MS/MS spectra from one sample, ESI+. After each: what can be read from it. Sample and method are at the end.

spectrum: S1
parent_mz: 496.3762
86.0970, 105 C5H12N+;
104.1074, 882 C5H14NO+;
105.1104, 54;
125.0003, 236 C2H6O4P+;
184.0739, 999 C5H15NO4P+;
185.0775, 70;
313.2763, 51;
494.3597, 102;
496.3760, 445 precursor
$$$$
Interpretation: Likely the lipid LPC O-17:0 (C25H54NO6P, [M+H]+). Estimated probability 0.77. Eluted at 7.3 min.

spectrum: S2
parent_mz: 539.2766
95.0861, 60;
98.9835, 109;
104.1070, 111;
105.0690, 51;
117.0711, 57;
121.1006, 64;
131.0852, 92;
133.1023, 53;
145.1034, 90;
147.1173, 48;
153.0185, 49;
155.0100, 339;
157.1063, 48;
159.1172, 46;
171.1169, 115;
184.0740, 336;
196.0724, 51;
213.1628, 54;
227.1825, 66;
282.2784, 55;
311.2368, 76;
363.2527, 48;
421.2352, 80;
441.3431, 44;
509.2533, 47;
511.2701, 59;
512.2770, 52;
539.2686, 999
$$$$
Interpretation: Fragments with one fitting formula: 171.1169 C13H15+, 159.1172 C12H15+, 147.1173 C11H15+, 131.0852 C10H11+, 104.1070 C5H14NO+, 95.0861 C7H11+. Eluted at 7.3 min.

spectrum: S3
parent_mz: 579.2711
104.1074, 68;
121.0993, 48;
171.1165, 35 C13H15+;
175.1438, 37;
176.9939, 354;
184.0721, 115;
195.0033, 608 C3H9NaO6P+;
196.0062, 71;
198.9748, 43;
269.0389, 78;
301.1421, 444;
302.1433, 91;
353.2654, 410 C19H38NaO4+;
354.2676, 64;
385.2757, 80 C25H37O3+ loss of C3H8NaO6P;
407.2511, 60;
425.2685, 99;
426.2690, 47;
459.2855, 62;
485.2175, 79;
487.2233, 137;
505.2349, 79;
506.2385, 63;
518.3549, 50;
537.2502, 36;
561.2639, 81;
577.2606, 41;
579.2679, 999
$$$$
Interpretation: A weak lead: LPG 22:6, C28H45O9P, [M+Na]+. Estimated probability 0.66. Eluted at 7.3 min.

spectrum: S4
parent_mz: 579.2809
176.9926, 44;
195.0026, 45;
249.0048, 55;
341.0501, 41;
353.2658, 999 C19H38NaO4+;
354.2716, 187;
579.2775, 157 precursor
$$$$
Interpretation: Likely the lipid SQMG 16:0 (C25H48O11S, [M+Na]+). Estimated probability 0.74. Eluted at 7.4 min.

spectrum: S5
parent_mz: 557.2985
85.1007, 91 C6H13+;
95.0855, 160 C7H11+;
97.1017, 73 C7H13+;
109.0274, 43;
109.1011, 102 C8H13+;
123.1170, 65 C9H15+;
137.1329, 57 C10H17+;
191.0020, 67 C6H7O5S+;
221.2275, 56 C16H29+;
239.2376, 488 C16H31O+;
240.2409, 135;
257.2479, 145 C16H33O2+;
313.2738, 999 C19H37O3+;
314.2769, 273;
385.2756, 61;
555.2679, 44
$$$$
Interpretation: A weak lead: SQMG 16:0, C25H48O11S, [M+H]+. Estimated probability 0.65. Eluted at 7.4 min.

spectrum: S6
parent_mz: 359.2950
81.0697, 287 C6H9+;
93.0700, 331 C7H9+;
95.0858, 622 C7H11+;
107.0859, 575 C8H11+;
109.1013, 552 C8H13+;
119.0847, 180;
121.1017, 711 C9H13+;
133.1006, 411 C10H13+;
135.1176, 999 C10H15+;
136.1223, 181;
145.1003, 152;
147.1167, 279 C11H15+;
149.1329, 689 C11H17+;
151.1126, 200 C10H15O+;
153.0912, 181 C9H13O2+;
159.1156, 142;
161.1322, 247 C12H17+ loss of C12H22O2;
163.1134, 151;
163.1475, 382 C12H19+ loss of C12H20O2;
175.1472, 193;
177.1270, 187 C12H17O+ loss of C12H22O;
177.1652, 285;
181.1210, 149;
189.1650, 156 C14H21+ loss of C10H18O2;
195.1384, 227 C12H19O2+ loss of C12H20;
209.1543, 163 C13H21O2+ loss of C11H18;
249.1858, 155 C16H25O2+ loss of C8H14;
359.2930, 459 precursor
$$$$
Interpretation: Tentatively Lithocholic acid, CC(CCC(=O)O)C1CCC2C3CCC4CC(O)CCC4(C)C3CCC12C (C24H40O3, [M+H-H2O]+). Class: Steroids and steroid derivatives. Estimated probability 0.59. Eluted at 7.5 min.
Ranked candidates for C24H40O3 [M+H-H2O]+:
  Lithocholic acid, CC(CCC(=O)O)C1CCC2C3CCC4CC(O)CCC4(C)C3CCC12C: 0.59
  CC(CCC(=O)O)C1CCC2C3CCC4CCCC(O)C4(C)C3CCC12C: 0.04
  7alpha-Hydroxy-5beta-cholan-24-oic Acid, CC(CCC(=O)O)C1CCC2C3C(O)CC4CCCCC4(C)C3CCC12C: 0.03
  not listed: 0.34

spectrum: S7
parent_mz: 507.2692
104.1072, 293;
120.9661, 65;
125.0000, 58;
155.0119, 75;
176.9924, 478 C3H7NaO5P+;
184.0737, 271 C9H12O4+•;
195.0034, 999 C3H9NaO6P+;
196.0114, 47;
269.0400, 152;
313.2743, 940 C19H37O3+ loss of C3H8NaO6P;
314.2778, 142;
353.2686, 58;
387.2912, 55;
415.2211, 154 C19H37NaO6P+ loss of C3H8O3;
433.2367, 69 C21H38O7P+ loss of CH7NaO2;
489.2566, 97;
507.2677, 901 precursor
$$$$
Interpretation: Likely the lipid LPG 16:0 (C22H45O9P, [M+Na]+). Estimated probability 0.88. Eluted at 7.6 min.

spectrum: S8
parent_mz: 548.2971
104.1068, 82 C5H14NO+;
120.9660, 106;
176.9933, 58 C3H7NaO5P+;
184.0730, 187;
195.0020, 140;
207.9984, 311 C3H8NNaO6P+;
341.3052, 570 C21H41O3+;
342.3091, 114;
381.2978, 83 C21H42NaO4+ loss of C3H6NO5P;
443.2531, 226 C21H41NaO6P+ loss of C3H7NO3;
461.2648, 999;
462.2672, 234;
487.2799, 52 C23H45NaO7P+ loss of CH3NO2;
548.2966, 267 precursor
$$$$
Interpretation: A weak lead: LPS 18:0, C24H48NO9P, [M+Na]+. Estimated probability 0.60. Eluted at 7.6 min.

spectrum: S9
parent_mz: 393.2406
83.0854, 57 C6H11+;
85.1018, 77 C6H13+;
95.0860, 159 C7H11+;
98.9840, 506 H4O4P+;
109.1035, 58;
155.0106, 999 C3H8O5P+;
156.0161, 41
$$$$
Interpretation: The ion is C19H38O6P+. Estimated probability 0.99. Eluted at 7.7 min.

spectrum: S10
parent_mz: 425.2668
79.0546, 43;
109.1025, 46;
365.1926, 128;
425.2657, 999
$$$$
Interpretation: The ion is C25H38NaO4+. This ion alone may not settle the call. Eluted at 7.9 min.

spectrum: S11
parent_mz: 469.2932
98.9854, 424;
112.9991, 67 CH6O4P+;
155.0103, 999 C3H8O5P+;
156.0133, 72;
173.0200, 106;
184.0763, 49;
229.0488, 64 C6H14O7P+;
377.2649, 49;
439.2249, 46;
467.3499, 47
$$$$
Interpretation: A weak lead: LPG O-16:1, C22H45O8P, [M+H]+. This ion alone may not settle the call. Estimated probability 0.63. Eluted at 7.9 min.

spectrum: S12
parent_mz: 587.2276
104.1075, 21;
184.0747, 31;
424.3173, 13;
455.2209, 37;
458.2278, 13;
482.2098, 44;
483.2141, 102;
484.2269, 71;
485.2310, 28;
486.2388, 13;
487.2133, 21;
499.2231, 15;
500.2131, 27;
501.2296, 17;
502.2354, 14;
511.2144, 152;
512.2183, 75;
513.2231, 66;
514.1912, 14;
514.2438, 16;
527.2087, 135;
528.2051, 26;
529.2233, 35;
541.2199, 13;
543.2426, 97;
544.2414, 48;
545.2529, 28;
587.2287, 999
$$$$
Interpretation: Mass differences fit C2H4O2 to 527.2087, C3H2O3 to 501.2296. Fragments with one fitting formula: 104.1075 C5H14NO+. Eluted at 8.0 min.

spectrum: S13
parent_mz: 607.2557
348.2553, 108;
458.2466, 69;
459.2526, 58;
483.2179, 70;
485.2351, 104;
487.2485, 103;
488.2220, 71 C33H30NO3+ loss of C2H5N3O3;
489.2285, 86;
490.2332, 88;
503.2448, 80;
511.2140, 55;
513.2272, 114;
529.2219, 152;
530.2276, 85 C30H32N3O6+ loss of C5H3N;
531.2402, 183 C33H31N4O3+ loss of C2H4O3;
532.2130, 171 C34H30NO5+ loss of CH5N3O;
533.2131, 105;
534.2269, 287 C34H32NO5+ loss of CH3N3O;
535.2327, 110;
545.2533, 54;
561.2468, 147;
562.2525, 59;
563.2647, 211 C34H35N4O4+ loss of CO2;
587.2283, 101;
589.2433, 166 C35H33N4O5+ loss of H2O;
590.2479, 76;
605.2409, 434;
607.2540, 999 precursor
$$$$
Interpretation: C35H35N4O6+; most likely C35H34N4O6 as [M+H]+. No structure assigned. Estimated probability 0.97. Eluted at 8.1 min.
Ranked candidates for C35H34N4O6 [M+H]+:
  C=Cc1c(C)c2cc3nc(cc4[nH]c(cc5nc(cc1[nH]2)C(C)=C5CCC(=O)O)c(C)c4C=CC(=O)O)C(CCC(=O)O)=C3C: 0.29
  C=CC1=C(C)C2=NC1=CC1=NC(=CC3=NC(=C(CC(=O)OC)C4=NC(=C2)C(C)=C4CCC(=O)O)C(C(=O)O)=C3C)C(CC)=C1C (in silico): 0.05
  not listed: 0.66

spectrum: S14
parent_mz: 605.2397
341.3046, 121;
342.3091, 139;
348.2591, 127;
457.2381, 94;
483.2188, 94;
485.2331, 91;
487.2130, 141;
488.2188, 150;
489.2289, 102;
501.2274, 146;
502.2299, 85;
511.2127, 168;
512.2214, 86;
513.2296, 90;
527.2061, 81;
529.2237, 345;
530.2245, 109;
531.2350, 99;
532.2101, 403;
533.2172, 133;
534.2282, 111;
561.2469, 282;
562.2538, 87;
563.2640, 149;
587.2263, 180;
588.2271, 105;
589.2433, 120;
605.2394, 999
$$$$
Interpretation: C35H33N4O6+; most likely C35H32N4O6 as [M+H]+. No structure assigned. Eluted at 8.2 min.

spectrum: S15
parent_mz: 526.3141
81.0706, 66 C6H9+;
88.0382, 99;
97.1010, 55 C7H13+;
98.9840, 85 H4O4P+;
104.1073, 327 C5H14NO+;
124.9994, 107 C2H6O4P+;
155.0114, 158 C3H8O5P+;
173.0205, 142 C3H10O6P+;
184.0744, 825 C5H15NO4P+;
185.0824, 73;
267.2673, 57;
341.3062, 999 C21H41O3+ loss of C3H8NO6P;
342.3094, 245;
354.2986, 171;
498.3439, 54;
524.3706, 90;
524.4081, 56
$$$$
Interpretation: A weak lead: LPS 18:0, C24H48NO9P, [M+H]+. Estimated probability 0.57. Eluted at 8.2 min.

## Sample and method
Sample origin: Kyphosus
Acquired on: maXis
Extract: 50% MeOH/H2O
Material: gut digesta
Gut section: midgut 3
Method: polar C18, ESI positive, DDA, maXis HD
Data set: Fishgut Samples from Kona June 2019
